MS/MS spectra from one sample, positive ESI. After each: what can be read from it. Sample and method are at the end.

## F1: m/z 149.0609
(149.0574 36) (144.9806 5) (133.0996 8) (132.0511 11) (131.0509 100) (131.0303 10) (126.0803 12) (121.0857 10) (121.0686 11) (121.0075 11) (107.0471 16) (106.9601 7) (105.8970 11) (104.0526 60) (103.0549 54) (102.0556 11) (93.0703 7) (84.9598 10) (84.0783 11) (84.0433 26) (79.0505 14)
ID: C9H9O2+; most likely C9H8O2 as [M+H]+. No structure assigned. Observed at 42 s.

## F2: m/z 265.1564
(257.0823 3) (246.1351 12) (241.1337 5) (238.1254 3) (224.0303 4) (222.0434 3) (202.0167 7) (200.1324 7) (167.0884 3) (166.0872 56)(C9H12NO2+ (loss of C5H9NO)) (164.9824 3) (164.1082 4) (152.0576 27) (147.1099 3) (145.0580 3) (120.0817 100)(C8H10N+) (118.0632 3) (100.0782 12) (98.9753 3) (95.0843 4)
ID: C14H21N2O3+; most likely C14H20N2O3 as [M+H]+. No structure assigned. Class: Carboxylic acids and derivatives. Observed at 69 s.

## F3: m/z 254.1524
(254.1526 97)(C12H20N3O3+ (precursor)) (244.1660 6) (244.0740 5) (238.1086 5) (233.1681 4) (206.0880 5) (196.0836 4) (191.1251 5) (184.1108 6) (175.1191 5) (148.1144 5) (147.1130 5)(C6H15N2O2+) (130.0884 6) (124.0577 12) (123.0561 100)(C6H7N2O+) (120.0813 19)(C8H10N+) (112.0868 6)(C5H10N3+) (112.0545 7) (110.0735 8) (86.0957 19)(C5H12N+) (84.0819 5)(C5H10N+) (81.0426 6)
ID: C12H20N3O3+; most likely C12H19N3O3 as [M+H]+. No structure assigned. Observed at 126 s.

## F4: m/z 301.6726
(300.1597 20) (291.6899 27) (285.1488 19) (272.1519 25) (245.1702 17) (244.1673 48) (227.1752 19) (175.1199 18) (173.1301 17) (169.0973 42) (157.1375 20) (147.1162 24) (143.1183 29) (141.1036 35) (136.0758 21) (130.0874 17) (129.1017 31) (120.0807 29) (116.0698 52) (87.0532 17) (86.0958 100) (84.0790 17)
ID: Small ions: 86.0958 C5H12N+. Formula: undetermined. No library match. Observed at 131 s.

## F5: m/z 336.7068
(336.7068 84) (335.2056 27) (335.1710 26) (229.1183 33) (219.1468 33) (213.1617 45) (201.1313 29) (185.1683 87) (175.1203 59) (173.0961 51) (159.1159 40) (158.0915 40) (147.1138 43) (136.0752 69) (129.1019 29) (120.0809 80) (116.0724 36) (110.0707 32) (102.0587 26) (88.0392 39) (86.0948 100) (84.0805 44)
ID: Small ions: 120.0809 C8H10N+, 116.0724 C5H10NO2+, 88.0392 C3H6NO2+, 84.0805 C5H10N+. Formula: undetermined. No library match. Observed at 132 s.

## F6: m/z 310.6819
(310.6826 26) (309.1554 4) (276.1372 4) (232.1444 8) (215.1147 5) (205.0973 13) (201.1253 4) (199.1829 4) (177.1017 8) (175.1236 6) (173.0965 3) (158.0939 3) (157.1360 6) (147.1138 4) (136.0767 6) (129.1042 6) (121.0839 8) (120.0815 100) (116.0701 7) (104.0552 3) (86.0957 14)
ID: Small ions: 86.0957 C5H12N+. Formula: undetermined. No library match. Observed at 135 s.

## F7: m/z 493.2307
(493.2307 100)(C23H33N4O8+ (precursor)) (491.2796 29) (491.2480 32) (490.7506 43) (490.2813 60) (454.2521 16) (406.2328 26)(C21H32N3O5+ (loss of C2HNO3)) (379.1703 13) (378.1660 74)(C18H24N3O6+) (279.1354 48)(C14H19N2O4+) (242.1117 15) (216.1251 19)(C10H18NO4+) (215.1399 13)(C10H19N2O3+) (215.1024 53)(C9H15N2O4+) (201.1272 24)(C14H17O+) (187.1102 79) (173.1287 39)(C8H17N2O2+) (136.0777 84) (129.1023 20)(C6H13N2O+) (120.0814 42)(C8H10N+) (116.0713 65)(C5H10NO2+) (86.0962 35)(C5H12N+)
ID: C23H33N4O8+; most likely C23H32N4O8 as [M+H]+. No structure assigned. Observed at 143 s.

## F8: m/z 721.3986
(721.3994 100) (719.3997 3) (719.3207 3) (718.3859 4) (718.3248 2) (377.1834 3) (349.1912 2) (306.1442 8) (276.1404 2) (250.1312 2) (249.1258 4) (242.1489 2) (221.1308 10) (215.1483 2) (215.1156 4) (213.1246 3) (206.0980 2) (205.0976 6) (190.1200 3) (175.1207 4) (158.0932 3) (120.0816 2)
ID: Small ions: 120.0816 C8H10N+. Formula: undetermined. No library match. Observed at 146 s.

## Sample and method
Species: Mus musculus
MS platform: maXis
Preparation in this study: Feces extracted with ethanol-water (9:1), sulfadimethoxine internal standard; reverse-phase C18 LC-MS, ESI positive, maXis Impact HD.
Material: feces
Treatment: high-fat diet
Time: 11 months
Extract: ethanol-water (9:1)
Health: NASH, obese, no b or t cells
Method: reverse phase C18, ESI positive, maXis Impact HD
Genotype: Rag1 knockout
Strain: C57Bl/6
Antibiotics: none
Dataset: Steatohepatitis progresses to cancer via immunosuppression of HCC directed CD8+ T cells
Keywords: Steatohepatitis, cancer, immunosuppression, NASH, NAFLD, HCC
